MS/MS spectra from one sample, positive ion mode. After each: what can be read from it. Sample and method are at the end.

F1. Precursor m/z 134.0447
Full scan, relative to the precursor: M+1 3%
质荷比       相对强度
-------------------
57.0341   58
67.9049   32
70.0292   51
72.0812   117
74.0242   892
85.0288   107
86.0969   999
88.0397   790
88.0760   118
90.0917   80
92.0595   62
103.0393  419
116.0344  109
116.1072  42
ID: C4H7NO4, seen as [M+H]+; assigned to Aspartic acid, NC(CC(=O)O)C(=O)O. (p = 0.93). Eluted at 659 s. Collision energy 30.
Chance of each structure for C4H7NO4 [M+H]+: 0.93 Aspartic acid, NC(CC(=O)O)C(=O)O; 0.07 other
Assigned peaks: 57.0341 C3H5O+ loss of CH3NO3; 70.0292 C3H4NO+ loss of CH2O2 + H2O; 74.0242 C2H4NO2+ loss of C2H4O2; 88.0397 C3H6NO2+ loss of CH2O2; 116.0344 C4H6NO3+ loss of H2O

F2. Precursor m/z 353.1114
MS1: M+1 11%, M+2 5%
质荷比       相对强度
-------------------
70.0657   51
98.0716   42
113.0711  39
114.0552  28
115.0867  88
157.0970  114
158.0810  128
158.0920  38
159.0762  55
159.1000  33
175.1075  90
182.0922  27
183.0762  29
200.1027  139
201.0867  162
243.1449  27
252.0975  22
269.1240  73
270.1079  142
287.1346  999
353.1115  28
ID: Fragments with one fitting formula: 159.0762 C6H11N2O3+, 158.0810 C7H12NO3+, 157.0970 C7H13N2O2+, 115.0867 C5H11N2O+, 70.0657 C4H8N+. Ranked ion formulas (unconfirmed): C11H21N4O7S+ (score 0.13, explains 97%). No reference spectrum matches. Eluted at 659 s. Collision energy 30.

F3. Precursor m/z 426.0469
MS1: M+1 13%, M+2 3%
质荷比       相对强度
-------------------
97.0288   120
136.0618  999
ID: C11H17N5O9PS+; most likely C11H16N5O9PS as [M+H]+. No structure assigned. (p = 0.86). Eluted at 660 s. Collision energy 30.
Chance of each structure for C11H16N5O9PS [M+H]+: 0.19 CS(=O)(=O)OP(=O)(O)OCC1OC(n2cnc3c(N)ncnc32)C(O)C1O (in silico); 0.04 Nc1ncnc2c1ncn2C1OC(COP(=O)(O)CS(=O)(=O)O)C(O)C1O; 0.77 other
Assigned peaks: 97.0288 C5H5O2+; 136.0618 C5H6N5+

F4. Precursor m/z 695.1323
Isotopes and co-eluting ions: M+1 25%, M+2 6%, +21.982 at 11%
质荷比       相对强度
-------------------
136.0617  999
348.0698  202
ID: Ion formula C20H29N10O14P2+; adduct and structure open. (p = 0.99). Eluted at 660 s. Collision energy 30.
Chance of each structure for C10H14N5O7P [2M+H]+: 0.30 adenosine 5'-monophosphate, Nc1ncnc2c1ncn2C1OC(COP(=O)(O)O)C(O)C1O; 0.70 other
Assigned peaks: 136.0617 C5H6N5+

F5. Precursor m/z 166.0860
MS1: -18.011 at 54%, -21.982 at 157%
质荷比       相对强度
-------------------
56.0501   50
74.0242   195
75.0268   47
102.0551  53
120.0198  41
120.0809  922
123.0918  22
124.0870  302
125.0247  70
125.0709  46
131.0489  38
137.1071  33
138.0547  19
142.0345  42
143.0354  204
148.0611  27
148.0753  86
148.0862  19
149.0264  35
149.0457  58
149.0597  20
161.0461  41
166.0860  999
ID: Tentatively Phenylalanine, NC(Cc1ccccc1)C(=O)O or a related isomer (C9H11NO2, [M+H]+). (p = 0.69). Eluted at 662 s. Collision energy 30.
Chance of each structure for C9H11NO2 [M+H]+: 0.44 Phenylalanine, NC(Cc1ccccc1)C(=O)O; 0.56 other
Assigned peaks: 56.0501 C3H6N+ loss of C6H6O2; 74.0242 C2H4NO2+ loss of C7H8; 102.0551 C4H8NO2+ loss of C5H4; 120.0809 C8H10N+ loss of CH2O2; 131.0489 C9H7O+ loss of H2O + NH3; 148.0753 C9H10NO+ loss of H2O; 166.0860 C9H12NO2+ precursor

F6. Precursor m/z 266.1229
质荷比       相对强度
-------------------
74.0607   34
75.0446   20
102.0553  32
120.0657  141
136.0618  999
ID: Ion formula C10H20NO7+; adduct and structure open. This scan alone may not settle the call. The spectrum may be mixed. Eluted at 663 s. Collision energy 30.

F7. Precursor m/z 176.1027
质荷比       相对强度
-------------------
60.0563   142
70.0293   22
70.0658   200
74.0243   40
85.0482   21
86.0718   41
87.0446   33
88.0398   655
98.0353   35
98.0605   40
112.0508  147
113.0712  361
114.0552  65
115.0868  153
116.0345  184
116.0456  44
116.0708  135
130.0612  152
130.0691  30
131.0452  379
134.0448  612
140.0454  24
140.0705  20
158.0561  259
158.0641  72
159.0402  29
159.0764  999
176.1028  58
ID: [M+H]+ of C6H13N3O3, probably Citrulline, NC(=O)NCCCC(N)C(=O)O. This scan alone may not settle the call. (p = 0.89) The spectrum may be mixed. Eluted at 663 s. Collision energy 30.
Chance of each structure for C6H13N3O3 [M+H]+: 0.89 Citrulline, NC(=O)NCCCC(N)C(=O)O; 0.11 other
Assigned peaks: 70.0658 C4H8N+ loss of C2H6N2O3; 86.0718 C3H8N3+ loss of C3H6O3; 88.0398 C3H6NO2+ loss of C3H8N2O; 98.0605 C5H8NO+ loss of CH6N2O2; 112.0508 C4H6N3O+ loss of C2H8O2; 113.0712 C5H9N2O+ loss of CH5NO2; 114.0552 C5H8NO2+ loss of CH6N2O; 115.0868 C5H11N2O+ loss of CH3NO2; 116.0345 C4H6NO3+ loss of C2H8N2; 116.0456 C3H6N3O2+ loss of C3H8O; 116.0708 C5H10NO2+ loss of CH4N2O; 130.0612 C4H8N3O2+ loss of C2H6O; 131.0452 C4H7N2O3+ loss of C2H7N; 159.0764 C6H11N2O3+ loss of NH3; 176.1028 C6H14N3O3+ precursor

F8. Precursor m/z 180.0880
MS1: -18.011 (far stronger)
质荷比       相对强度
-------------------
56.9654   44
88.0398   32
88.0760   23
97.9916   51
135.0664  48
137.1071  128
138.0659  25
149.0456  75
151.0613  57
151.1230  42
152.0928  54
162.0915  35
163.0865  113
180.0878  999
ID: Ion formula probably C7H10N5O+. This spectrum alone may not be enough to confirm it. Eluted at 665 s. Collision energy 30.

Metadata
Organism: Mus musculus
Mass spectrometer: Thermo Q Exactive HF-X Orbitrap
Method: HILIC positive mode
Material: Liver
Extract: acetonitrile/methanol/water 4/4/2
Treatment: fasting 18 h
Genotype: hepatic Pptc7 knockout
Project: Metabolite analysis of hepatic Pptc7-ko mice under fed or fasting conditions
